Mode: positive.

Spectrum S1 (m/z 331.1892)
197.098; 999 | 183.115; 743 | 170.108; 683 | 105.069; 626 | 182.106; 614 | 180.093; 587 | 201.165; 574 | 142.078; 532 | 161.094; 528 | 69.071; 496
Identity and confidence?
Ion formula C20H27O4+; adduct and structure open. Eluted at 1.1 min.

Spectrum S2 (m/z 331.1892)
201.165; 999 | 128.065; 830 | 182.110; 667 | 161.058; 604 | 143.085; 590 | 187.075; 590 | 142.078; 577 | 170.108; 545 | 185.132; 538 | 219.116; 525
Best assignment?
Likely formula C20H26O4 ([M+H]+, ion C20H27O4+). Eluted at 1.1 min.

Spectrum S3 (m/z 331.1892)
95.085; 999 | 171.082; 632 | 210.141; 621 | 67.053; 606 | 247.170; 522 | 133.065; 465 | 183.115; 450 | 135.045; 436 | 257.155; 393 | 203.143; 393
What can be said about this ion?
Ion formula C20H27O4+; adduct and structure open. Eluted at 1.1 min.

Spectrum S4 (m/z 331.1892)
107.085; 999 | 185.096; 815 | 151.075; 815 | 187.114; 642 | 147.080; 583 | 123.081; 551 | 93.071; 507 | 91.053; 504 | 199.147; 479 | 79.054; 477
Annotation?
Likely formula C20H26O4 ([M+H]+, ion C20H27O4+). Confidence 0.70. Eluted at 1.1 min.
Peak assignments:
- 185.096 C13H13O+ (loss of C7H14O3)
- 151.075 C9H11O2+ (loss of C11H16O2)
- 147.080 C10H11O+ (loss of C10H16O3)
- 123.081 C8H11O+
- 107.085 C8H11+
- 93.071 C7H9+
- 79.054 C6H7+

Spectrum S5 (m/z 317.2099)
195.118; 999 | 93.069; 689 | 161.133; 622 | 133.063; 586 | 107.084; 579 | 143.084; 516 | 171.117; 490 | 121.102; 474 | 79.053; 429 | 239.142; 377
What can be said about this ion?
Ion formula C20H29O3+; adduct and structure open. Some main peaks are unassigned, so the spectrum may be mixed. Eluted at 3.3 min.

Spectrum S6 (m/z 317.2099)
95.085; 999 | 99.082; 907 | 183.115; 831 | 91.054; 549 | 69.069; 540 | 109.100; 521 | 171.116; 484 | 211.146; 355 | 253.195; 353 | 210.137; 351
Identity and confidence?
Likely formula C20H28O3 ([M+H]+, ion C20H29O3+). Eluted at 3.4 min.

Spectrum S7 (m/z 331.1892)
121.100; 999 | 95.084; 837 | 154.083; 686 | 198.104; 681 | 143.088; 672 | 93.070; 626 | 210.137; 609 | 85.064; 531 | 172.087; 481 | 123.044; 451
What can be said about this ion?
Ion formula C20H27O4+; adduct and structure open. Eluted at 3.6 min.

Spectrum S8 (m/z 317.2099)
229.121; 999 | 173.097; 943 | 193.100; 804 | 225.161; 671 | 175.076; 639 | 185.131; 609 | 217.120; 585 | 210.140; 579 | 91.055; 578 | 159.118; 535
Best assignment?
Ion formula C20H29O3+; adduct and structure open. Eluted at 3.7 min.

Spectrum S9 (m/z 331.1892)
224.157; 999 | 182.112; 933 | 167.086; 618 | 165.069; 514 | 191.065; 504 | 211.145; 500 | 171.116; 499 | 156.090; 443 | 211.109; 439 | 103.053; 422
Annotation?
Ion formula C20H27O4+; adduct and structure open. Eluted at 3.7 min.

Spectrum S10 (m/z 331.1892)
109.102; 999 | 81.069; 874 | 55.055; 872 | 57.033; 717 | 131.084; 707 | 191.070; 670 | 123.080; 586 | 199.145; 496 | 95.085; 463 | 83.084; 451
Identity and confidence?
Ion formula C20H27O4+; adduct and structure open. Eluted at 3.7 min.

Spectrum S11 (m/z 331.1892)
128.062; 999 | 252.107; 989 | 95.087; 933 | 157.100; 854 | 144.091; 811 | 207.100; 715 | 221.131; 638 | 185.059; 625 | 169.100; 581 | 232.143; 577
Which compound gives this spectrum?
Ion formula C20H27O4+; adduct and structure open. Eluted at 3.7 min.

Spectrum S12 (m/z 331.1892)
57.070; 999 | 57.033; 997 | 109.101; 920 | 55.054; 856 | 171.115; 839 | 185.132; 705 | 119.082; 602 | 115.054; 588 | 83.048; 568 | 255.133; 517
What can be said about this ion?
Likely formula C20H26O4 ([M+H]+, ion C20H27O4+). Confidence 0.72. Eluted at 3.8 min.
Peak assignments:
- 185.132 C14H17+ (loss of C6H10O4)
- 115.054 C9H7+
- 109.101 C8H13+
- 83.048 C5H7O+
- 57.070 C4H9+
- 57.033 C3H5O+
- 55.054 C4H7+

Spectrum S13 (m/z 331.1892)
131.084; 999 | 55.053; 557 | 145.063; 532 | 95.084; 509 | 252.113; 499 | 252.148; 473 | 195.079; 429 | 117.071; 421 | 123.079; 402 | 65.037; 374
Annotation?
Likely formula C20H26O4 ([M+H]+, ion C20H27O4+). Eluted at 3.8 min.

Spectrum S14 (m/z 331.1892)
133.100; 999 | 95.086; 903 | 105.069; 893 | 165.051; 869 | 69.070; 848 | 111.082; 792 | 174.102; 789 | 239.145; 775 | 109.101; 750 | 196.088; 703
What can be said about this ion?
Likely formula C20H26O4 ([M+H]+, ion C20H27O4+). Eluted at 3.8 min.

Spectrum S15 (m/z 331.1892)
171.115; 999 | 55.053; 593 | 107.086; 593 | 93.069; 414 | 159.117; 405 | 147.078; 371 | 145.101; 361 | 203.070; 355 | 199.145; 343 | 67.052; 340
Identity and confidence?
Likely formula C20H26O4 ([M+H]+, ion C20H27O4+). Some main peaks are unassigned, so the spectrum may be mixed. Eluted at 3.8 min.

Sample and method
Source: Sandwithia guyanensis
Instrument: 6520 Quadrupole Time-of-Flight LC/MS
Preparation in this study: Bark extract fractionated chromatographically; fractions analysed by LC-MS/MS in positive mode on an Agilent 6520 QTOF.
Material: bark
Fraction: F14
Study: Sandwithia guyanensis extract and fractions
